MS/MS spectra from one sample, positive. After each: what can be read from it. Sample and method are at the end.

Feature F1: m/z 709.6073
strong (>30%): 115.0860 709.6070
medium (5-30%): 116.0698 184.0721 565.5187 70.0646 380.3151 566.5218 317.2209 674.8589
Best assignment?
Best ion formula, uncertain: C42H81N2O6+. (p = 0.65). Retention 24.6 min.
Chance of each structure for C42H80N2O6 [M+H]+: CCCCCCCCCCCCCCCC(CC(=O)NC(CCCN)C(=O)O)OC(=O)CC(O)CCCCCCCC1CC1CCCCCC 44%; something else 56%
Peak formulas, by exact mass: 70.0646 C4H8N+; 115.0860 C5H11N2O+; 116.0698 C5H10NO2+; 184.0721 C9H12O4+•; 317.2209 C19H29N2O2+; 380.3151 C23H42NO3+; 565.5187 C36H69O4+; 709.6070 precursor

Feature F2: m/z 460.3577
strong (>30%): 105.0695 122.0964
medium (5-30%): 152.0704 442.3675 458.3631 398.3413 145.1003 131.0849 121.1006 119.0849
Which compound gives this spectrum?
Small ions: 152.0704 C8H10NO2+, 145.1003 C11H13+, 131.0849 C10H11+, 122.0964 C8H12N+, 121.1006 C9H13+, 119.0849 C9H11+, 105.0695 C8H9+. Ranked ion formulas (unconfirmed): C32H46NO+ 0.23. Retention 16.0 min.

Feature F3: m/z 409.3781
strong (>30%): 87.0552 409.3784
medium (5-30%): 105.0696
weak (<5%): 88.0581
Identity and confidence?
Ranked ion formulas (unconfirmed): C25H49N2O2+ 0.88. Under C25H49N2O2+: fragment formulas: 105.0696 C8H9+, 87.0552 C3H7N2O+. Retention 16.4 min.

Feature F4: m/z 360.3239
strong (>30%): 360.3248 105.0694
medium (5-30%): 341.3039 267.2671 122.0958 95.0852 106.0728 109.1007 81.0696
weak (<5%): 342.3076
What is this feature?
Tentatively C16 0 N-Acyl 2-phenylethylamine, CCCCCCCCCCCCCCCC(=O)NCCc1ccccc1 or a related isomer (C24H41NO, [M+H]+). Likely class: Fatty Acyls. (p = 0.57). Retention 15.6 min.
Chance of each structure for C24H41NO [M+H]+: C16 0 N-Acyl 2-phenylethylamine, CCCCCCCCCCCCCCCC(=O)NCCc1ccccc1 57%; N-[(4-methylphenyl)methyl]hexadecanamide, CCCCCCCCCCCCCCCC(=O)NCc1ccc(C)cc1 3%; something else 40%
Peak formulas, by exact mass: 81.0696 C6H9+; 95.0852 C7H11+; 105.0694 C8H9+; 109.1007 C8H13+; 122.0958 C8H12N+; 267.2671 C18H35O+ loss of C6H7N; 360.3248 precursor

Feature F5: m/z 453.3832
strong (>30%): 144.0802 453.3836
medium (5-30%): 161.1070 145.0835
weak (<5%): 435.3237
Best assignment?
Likely the lipid FA 20:1 amide of tryptamine (C30H48N2O, [M+H]+). (p = 0.82). Retention 16.6 min.
Peak formulas, by exact mass: 144.0802 C10H10N+; 161.1070 C10H13N2+; 453.3836 precursor

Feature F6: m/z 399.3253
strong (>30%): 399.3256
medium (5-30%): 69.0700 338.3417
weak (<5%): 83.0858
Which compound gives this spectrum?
Best ion formula, uncertain: C27H43O2+. (p = 0.76). Retention 17.3 min.
Peak formulas, by exact mass: 69.0700 C5H9+; 83.0858 C6H11+; 399.3256 precursor

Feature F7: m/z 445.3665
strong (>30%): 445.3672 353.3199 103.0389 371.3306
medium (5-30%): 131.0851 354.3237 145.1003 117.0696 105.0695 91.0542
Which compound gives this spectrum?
Ranked ion formulas (unconfirmed): C29H49O3+ 0.86. Under C29H49O3+: peaks explained: 371.3306 C26H43O+, 353.3199 C26H41+, 145.1003 C11H13+, 131.0851 C10H11+, 117.0696 C9H9+, 105.0695 C8H9+, 103.0389 C4H7O3+, 91.0542 C7H7+. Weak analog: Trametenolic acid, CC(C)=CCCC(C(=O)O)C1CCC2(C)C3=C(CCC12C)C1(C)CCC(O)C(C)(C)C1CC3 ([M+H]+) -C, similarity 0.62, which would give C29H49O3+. Retention 16.0 min.

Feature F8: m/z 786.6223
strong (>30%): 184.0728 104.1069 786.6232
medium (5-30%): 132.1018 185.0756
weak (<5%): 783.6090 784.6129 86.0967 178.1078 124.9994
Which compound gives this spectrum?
Small ions: 132.1018 C6H14NO2+, 104.1069 C5H14NO+. Commonly read as 104.1069 (choline), though other structures fit. Retention 18.0 min.

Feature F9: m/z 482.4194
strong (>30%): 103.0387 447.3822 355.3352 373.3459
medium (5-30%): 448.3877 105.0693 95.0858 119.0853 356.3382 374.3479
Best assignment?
Tentatively the lipid MG 26:3 (C29H52O4, [M+NH4]+). (p = 0.91). Retention 16.9 min.
Peak formulas, by exact mass: 95.0858 C7H11+; 103.0387 C4H7O3+; 105.0693 C8H9+; 119.0853 C9H11+; 355.3352 C26H43+; 373.3459 C26H45O+; 447.3822 C29H51O3+ loss of H2O + NH3

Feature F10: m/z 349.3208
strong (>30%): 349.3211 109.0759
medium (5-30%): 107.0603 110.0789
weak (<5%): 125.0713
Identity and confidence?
Best ion formula, uncertain: C22H41N2O+. (p = 0.61). Retention 17.9 min.
Peak formulas, by exact mass: 107.0603 C6H7N2+; 109.0759 C6H9N2+; 125.0713 C6H9N2O+; 349.3211 precursor

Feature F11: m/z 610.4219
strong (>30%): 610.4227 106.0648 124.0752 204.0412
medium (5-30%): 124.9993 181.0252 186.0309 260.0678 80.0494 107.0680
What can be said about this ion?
Small ions: 106.0648 C7H8N+, 80.0494 C5H6N+. Retention 15.8 min.

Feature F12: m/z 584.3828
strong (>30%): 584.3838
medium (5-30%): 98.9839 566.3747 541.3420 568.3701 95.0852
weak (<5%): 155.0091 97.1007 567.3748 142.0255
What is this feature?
Best ion formula, uncertain: C37H50N3O3+. Another ion of the same compound would help confirm this. Retention 16.0 min.

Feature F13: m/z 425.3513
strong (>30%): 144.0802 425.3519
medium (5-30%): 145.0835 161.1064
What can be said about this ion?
Tentatively the lipid FA 18:1 amide of tryptamine (C28H44N2O, [M+H]+). (p = 0.53). Retention 15.9 min.
Peak formulas, by exact mass: 144.0802 C10H10N+; 161.1064 C10H13N2+; 425.3519 precursor

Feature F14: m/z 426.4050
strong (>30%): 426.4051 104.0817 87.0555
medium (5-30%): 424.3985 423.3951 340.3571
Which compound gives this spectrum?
Small ions: 104.0817 C3H10N3O+, 87.0555 C3H7N2O+. Ranked ion formulas (unconfirmed): C25H52N3O2+ 0.14. Retention 17.4 min.

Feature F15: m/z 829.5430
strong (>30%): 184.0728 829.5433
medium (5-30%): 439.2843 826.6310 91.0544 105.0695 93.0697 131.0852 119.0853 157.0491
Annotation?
Small ions: 131.0852 C10H11+, 119.0853 C9H11+, 105.0695 C8H9+, 93.0697 C7H9+, 91.0544 C7H7+. Retention 17.1 min.

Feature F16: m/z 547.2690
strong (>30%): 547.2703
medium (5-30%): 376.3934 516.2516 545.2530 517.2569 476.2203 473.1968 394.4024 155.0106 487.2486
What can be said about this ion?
Mass differences fit CH2O to 517.2569, C2H4O2 to 487.2486. Retention 16.9 min.

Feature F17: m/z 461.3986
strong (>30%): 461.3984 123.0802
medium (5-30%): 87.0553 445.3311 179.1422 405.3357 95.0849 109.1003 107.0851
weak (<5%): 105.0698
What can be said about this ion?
Mass differences fit C4H8 to 405.3357. Small ions: 123.0802 C8H11O+, 109.1003 C8H13+, 107.0851 C8H11+, 105.0698 C8H9+, 95.0849 C7H11+, 87.0553 C3H7N2O+. Retention 17.4 min.

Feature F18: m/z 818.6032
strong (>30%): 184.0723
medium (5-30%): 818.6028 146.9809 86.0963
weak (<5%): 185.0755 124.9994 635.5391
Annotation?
Ion C48H85NO7P+, likely [M+H]+ of C48H84NO7P; structure open. Likely class: Glycerophospholipids. (p = 0.88). Retention 24.9 min.
Peak formulas, by exact mass: 86.0963 C5H12N+; 184.0723 C5H15NO4P+; 818.6028 precursor

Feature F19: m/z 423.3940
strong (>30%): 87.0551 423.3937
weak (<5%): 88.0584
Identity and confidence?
Small ions: 87.0551 C3H7N2O+. Ranked ion formulas (unconfirmed): C26H51N2O2+ 0.83. Retention 16.4 min.

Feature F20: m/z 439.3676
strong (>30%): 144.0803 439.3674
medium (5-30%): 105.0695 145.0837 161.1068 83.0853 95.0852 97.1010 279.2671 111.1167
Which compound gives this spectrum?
Ion C29H47N2O+, likely [M+H]+ of C29H46N2O; structure open. Likely class: Indoles and derivatives. (p = 0.89). Retention 16.6 min.
Peak formulas, by exact mass: 83.0853 C6H11+; 95.0852 C7H11+; 97.1010 C7H13+; 105.0695 C8H9+; 111.1167 C8H15+; 144.0803 C10H10N+; 161.1068 C10H13N2+; 279.2671 C19H35O+; 439.3674 precursor

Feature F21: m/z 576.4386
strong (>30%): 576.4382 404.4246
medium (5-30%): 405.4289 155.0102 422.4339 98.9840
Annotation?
Ranked ion formulas (unconfirmed): C31H63NO6P+ 0.21. Retention 21.7 min.

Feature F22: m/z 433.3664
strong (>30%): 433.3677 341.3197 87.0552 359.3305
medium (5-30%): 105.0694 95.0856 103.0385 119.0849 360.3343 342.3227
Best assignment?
Small ions: 119.0849 C9H11+, 105.0694 C8H9+, 103.0385 C4H7O3+, 95.0856 C7H11+, 87.0552 C3H7N2O+. Retention 16.3 min.

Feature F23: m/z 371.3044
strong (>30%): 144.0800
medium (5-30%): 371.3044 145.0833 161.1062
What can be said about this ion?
Likely tryptamine-C14:0, CCCCCCCCCCCCCC(=O)NCCc1c[nH]c2ccccc12 or a close isomer (C24H38N2O, [M+H]+). Likely class: Indoles and derivatives. (p = 0.87). Retention 24.8 min.
Chance of each structure for C24H38N2O [M+H]+: tryptamine-C14:0, CCCCCCCCCCCCCC(=O)NCCc1c[nH]c2ccccc12 24%; something else 76%
Peak formulas, by exact mass: 144.0800 C10H10N+; 161.1062 C10H13N2+; 371.3044 precursor

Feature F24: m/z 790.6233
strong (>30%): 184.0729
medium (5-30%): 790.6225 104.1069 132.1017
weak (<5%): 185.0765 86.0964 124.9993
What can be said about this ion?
Small ions: 132.1017 C6H14NO2+, 104.1069 C5H14NO+. Commonly read as 104.1069 (choline), though other structures fit. Retention 17.5 min.

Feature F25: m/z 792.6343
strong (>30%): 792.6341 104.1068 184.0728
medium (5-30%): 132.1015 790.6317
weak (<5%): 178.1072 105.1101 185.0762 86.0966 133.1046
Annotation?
Small ions: 132.1015 C6H14NO2+, 104.1068 C5H14NO+. Commonly read as 104.1068 (choline), though other structures fit. Retention 18.0 min.

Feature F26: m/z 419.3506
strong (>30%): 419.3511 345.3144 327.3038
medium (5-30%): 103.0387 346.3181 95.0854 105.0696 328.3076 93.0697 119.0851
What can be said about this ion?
Best ion formula, uncertain: C27H47O3+. (p = 0.85). Retention 15.7 min.
Peak formulas, by exact mass: 93.0697 C7H9+; 95.0854 C7H11+; 103.0387 C4H7O3+; 105.0696 C8H9+; 119.0851 C9H11+; 327.3038 C24H39+ loss of C3H8O3; 345.3144 C24H41O+ loss of C3H6O2; 419.3511 precursor

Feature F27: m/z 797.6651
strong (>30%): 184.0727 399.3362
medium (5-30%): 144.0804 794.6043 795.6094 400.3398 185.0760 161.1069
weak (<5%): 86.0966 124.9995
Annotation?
Small ions: 161.1069 C10H13N2+, 144.0804 C10H10N+. Retention 15.7 min.

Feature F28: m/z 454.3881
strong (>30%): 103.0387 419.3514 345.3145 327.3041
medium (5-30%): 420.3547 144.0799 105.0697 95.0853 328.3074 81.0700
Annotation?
Tentatively the lipid MG 24:3 (C27H48O4, [M+NH4]+). (p = 0.76). Retention 15.7 min.
Peak formulas, by exact mass: 81.0700 C6H9+; 95.0853 C7H11+; 103.0387 C4H7O3+; 105.0697 C8H9+; 327.3041 C24H39+; 345.3145 C24H41O+; 419.3514 C27H47O3+ loss of H2O + NH3

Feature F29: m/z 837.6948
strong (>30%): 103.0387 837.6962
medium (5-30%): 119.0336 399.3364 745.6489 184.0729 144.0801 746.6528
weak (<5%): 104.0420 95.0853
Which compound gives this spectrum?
Best ion formula, uncertain: C54H93O6+. Retention 15.7 min.
Peak formulas, by exact mass: 103.0387 C4H7O3+; 119.0336 C4H7O4+; 745.6489 C51H85O3+ loss of C3H8O3; 837.6962 precursor

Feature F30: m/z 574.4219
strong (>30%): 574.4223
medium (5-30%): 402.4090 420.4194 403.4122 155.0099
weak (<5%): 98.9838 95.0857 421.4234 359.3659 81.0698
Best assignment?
Tentatively the lipid LPE O-26:3 (C31H60NO6P, [M+H]+). (p = 0.90). Retention 16.2 min.
Peak formulas, by exact mass: 81.0698 C6H9+; 95.0857 C7H11+; 98.9838 H4O4P+; 155.0099 C3H8O5P+; 359.3659 C26H47+; 402.4090 C28H52N+; 420.4194 C28H54NO+; 574.4223 precursor

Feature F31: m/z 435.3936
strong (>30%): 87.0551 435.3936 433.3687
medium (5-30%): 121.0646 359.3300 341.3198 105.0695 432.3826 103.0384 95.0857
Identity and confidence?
Small ions: 121.0646 C8H9O+, 105.0695 C8H9+, 103.0384 C4H7O3+, 95.0857 C7H11+, 87.0551 C3H7N2O+. Retention 16.2 min.

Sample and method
Organism: Callyspongia (sponge)
Run details: material: frozen sponge tissue; setting: Solomon Islands; method: C18 reversed phase, positive ESI, Bruker ImpactII Qq-TOF; extract: dichloromethane-methanol (1:1)
Title: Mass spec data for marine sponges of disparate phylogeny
Tags: Marine sponge, Natural products
